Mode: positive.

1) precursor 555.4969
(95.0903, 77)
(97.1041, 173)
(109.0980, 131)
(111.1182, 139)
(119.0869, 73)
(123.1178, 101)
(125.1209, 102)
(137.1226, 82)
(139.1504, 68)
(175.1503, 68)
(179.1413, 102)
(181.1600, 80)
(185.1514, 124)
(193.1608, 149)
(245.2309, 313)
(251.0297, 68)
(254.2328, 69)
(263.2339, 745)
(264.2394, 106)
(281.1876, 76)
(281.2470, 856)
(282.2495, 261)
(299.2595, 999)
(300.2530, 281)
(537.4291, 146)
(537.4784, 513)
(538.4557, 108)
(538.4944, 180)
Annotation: Tentative composition C34H67O5+. Elutes at 9.5 min.

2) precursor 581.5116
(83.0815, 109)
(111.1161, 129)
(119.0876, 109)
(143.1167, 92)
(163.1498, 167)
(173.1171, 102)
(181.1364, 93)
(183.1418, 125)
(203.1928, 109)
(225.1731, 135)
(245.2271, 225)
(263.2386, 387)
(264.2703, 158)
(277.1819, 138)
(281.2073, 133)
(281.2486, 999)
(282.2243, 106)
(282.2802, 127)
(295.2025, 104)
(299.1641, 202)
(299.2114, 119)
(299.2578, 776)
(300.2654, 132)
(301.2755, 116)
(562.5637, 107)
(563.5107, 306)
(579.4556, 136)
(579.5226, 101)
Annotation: Tentative composition C36H69O5+. Elutes at 9.6 min.
Peak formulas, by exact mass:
  111.1161 C8H15+
  163.1498 C12H19+
  173.1171 C9H17O3+
  245.2271 C18H29+
  263.2386 C18H31O+
  277.1819 C17H25O3+
  281.2486 C18H33O2+
  299.2578 C18H35O3+
  301.2755 C18H37O3+

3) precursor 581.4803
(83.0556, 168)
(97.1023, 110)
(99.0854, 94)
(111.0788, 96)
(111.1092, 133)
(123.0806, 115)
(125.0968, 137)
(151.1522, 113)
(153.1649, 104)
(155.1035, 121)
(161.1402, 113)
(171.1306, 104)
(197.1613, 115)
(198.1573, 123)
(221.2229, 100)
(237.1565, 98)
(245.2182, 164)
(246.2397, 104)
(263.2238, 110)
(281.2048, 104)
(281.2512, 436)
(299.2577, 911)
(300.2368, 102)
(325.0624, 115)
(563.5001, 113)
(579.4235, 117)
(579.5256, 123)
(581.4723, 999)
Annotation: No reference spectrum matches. No confident formula. Low-mass fragments fit 161.1402 C6H17N4O+, 153.1649 C11H21+, 97.1023 C7H13+. Elutes at 9.6 min.

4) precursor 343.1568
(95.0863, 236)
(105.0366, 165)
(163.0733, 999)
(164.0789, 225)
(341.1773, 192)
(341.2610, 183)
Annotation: Tentative composition C20H23O5+. This scan alone may not settle the call. Much of the strong signal is not assigned to this ion. Elutes at 9.7 min.

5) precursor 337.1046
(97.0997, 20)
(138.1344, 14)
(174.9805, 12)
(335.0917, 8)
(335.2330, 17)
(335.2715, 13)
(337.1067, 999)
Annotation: Tentative composition C18H18NaO5+. This ion alone may not settle the call. Elutes at 9.7 min.

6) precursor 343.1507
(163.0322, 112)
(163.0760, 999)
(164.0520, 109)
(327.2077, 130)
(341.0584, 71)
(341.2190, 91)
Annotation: Likely Di(propylene glycol) dibenzoate, CC(COCC(C)OC(=O)c1ccccc1)OC(=O)c1ccccc1 (C20H22O5, [M+H]+). This scan alone may not settle the call. Elutes at 9.8 min.
Candidates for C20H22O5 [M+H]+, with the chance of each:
  Di(propylene glycol) dibenzoate, CC(COCC(C)OC(=O)c1ccccc1)OC(=O)c1ccccc1, p=77%
  2-(2-benzoyloxypropoxy)propyl benzoate, CC(COC(=O)c1ccccc1)OCC(C)OC(=O)c1ccccc1, p=6%
  none of these, p=17%
Peak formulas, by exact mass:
  163.0760 C10H11O2+ (piece *CC(C)OC(=O)c1ccccc1)

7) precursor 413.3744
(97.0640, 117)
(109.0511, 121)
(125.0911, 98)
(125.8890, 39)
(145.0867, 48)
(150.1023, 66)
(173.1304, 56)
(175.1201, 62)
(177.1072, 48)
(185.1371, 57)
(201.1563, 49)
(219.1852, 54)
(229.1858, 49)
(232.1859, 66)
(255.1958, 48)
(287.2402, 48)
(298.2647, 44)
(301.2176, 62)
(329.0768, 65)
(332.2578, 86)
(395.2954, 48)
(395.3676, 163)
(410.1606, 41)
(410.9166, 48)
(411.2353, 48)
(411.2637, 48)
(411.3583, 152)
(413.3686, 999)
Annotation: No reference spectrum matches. Ranked ion formulas (unconfirmed): C24H49N2O3+, score 0.66. If right, neutral C24H48N2O3, [M+H]+. Assuming C24H49N2O3+: fragments: 395.3676 C24H47N2O2+, 255.1958 C15H27O3+, 219.1852 C14H23N2+, 173.1304 C8H17N2O2+, 145.0867 C7H13O3+, 97.0640 C6H9O+. Precursor loses H2O to 395.3676. Elutes at 9.8 min.

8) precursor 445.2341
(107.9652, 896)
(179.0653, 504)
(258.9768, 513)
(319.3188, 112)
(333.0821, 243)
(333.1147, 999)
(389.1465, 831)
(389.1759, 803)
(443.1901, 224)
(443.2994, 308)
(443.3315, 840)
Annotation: Tentative composition C20H39NaO7P+. This scan alone may not settle the call. Elutes at 9.9 min.

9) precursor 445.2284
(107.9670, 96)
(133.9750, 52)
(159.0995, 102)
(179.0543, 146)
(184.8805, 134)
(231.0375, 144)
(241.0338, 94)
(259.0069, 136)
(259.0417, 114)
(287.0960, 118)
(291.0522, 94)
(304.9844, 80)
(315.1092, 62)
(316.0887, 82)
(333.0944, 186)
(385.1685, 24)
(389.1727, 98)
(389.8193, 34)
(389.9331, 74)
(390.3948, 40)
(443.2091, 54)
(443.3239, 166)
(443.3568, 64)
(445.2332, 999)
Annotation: Tentative composition C20H39NaO7P+. This scan alone may not settle the call. Elutes at 9.9 min.

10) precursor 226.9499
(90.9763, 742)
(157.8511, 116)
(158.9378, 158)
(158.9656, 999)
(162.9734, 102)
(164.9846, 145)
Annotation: Likely inorganic or metal-containing ion. Elutes at 9.9 min.

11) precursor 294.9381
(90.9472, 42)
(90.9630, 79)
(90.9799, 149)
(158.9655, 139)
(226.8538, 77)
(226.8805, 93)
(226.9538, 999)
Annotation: Reads as salt cluster ion (C4H4O8Na5+). Elutes at 9.9 min.

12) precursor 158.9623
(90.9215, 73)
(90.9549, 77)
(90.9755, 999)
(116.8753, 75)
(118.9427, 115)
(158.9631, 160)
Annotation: Reads as salt cluster ion (C2H2O4Na3+). This scan alone may not settle the call. Elutes at 9.9 min.

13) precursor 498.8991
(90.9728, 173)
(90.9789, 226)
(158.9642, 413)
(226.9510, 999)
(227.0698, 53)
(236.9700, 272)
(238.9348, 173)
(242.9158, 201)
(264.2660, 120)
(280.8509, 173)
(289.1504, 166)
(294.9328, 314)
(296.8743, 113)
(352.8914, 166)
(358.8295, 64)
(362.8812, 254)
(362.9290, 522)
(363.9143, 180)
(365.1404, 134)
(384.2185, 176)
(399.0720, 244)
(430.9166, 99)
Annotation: Likely inorganic or metal-containing ion. This scan alone may not settle the call. Elutes at 9.9 min.

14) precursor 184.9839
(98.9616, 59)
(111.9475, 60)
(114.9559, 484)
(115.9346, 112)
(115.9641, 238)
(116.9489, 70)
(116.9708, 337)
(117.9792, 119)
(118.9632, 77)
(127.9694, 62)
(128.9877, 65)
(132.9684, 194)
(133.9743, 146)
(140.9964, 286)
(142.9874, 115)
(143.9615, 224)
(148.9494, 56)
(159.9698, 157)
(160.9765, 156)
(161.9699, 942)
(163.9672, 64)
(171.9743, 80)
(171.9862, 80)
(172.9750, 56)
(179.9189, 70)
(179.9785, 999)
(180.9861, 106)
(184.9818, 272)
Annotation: Likely inorganic or metal-containing ion. This scan alone may not settle the call. Elutes at 9.9 min.

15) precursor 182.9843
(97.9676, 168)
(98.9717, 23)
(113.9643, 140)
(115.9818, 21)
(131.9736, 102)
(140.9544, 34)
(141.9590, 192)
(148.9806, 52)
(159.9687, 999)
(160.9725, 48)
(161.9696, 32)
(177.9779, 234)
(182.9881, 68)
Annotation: Likely inorganic or metal-containing ion. Elutes at 10.0 min.

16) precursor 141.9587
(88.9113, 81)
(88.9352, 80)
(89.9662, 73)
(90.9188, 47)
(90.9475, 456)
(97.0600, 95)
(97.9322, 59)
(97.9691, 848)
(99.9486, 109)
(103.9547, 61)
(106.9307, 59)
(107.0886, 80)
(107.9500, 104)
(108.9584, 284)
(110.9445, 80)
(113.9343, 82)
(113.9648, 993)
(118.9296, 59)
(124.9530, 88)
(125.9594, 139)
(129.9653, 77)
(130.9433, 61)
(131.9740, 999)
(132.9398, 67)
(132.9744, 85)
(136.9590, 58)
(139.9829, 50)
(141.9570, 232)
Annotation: Likely inorganic or metal-containing ion. Elutes at 10.0 min.

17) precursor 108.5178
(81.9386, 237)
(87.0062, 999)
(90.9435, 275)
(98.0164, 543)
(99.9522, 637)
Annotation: Likely inorganic or metal-containing ion. This scan alone may not settle the call. Elutes at 10.0 min.

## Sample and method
Species: Homo sapiens
MS platform: maXis
Clinical group: deceased
Extract: 80% methanol
Material: skin swab
Method: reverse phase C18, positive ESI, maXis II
Treatment: decomposition of donor body outdoors
Title: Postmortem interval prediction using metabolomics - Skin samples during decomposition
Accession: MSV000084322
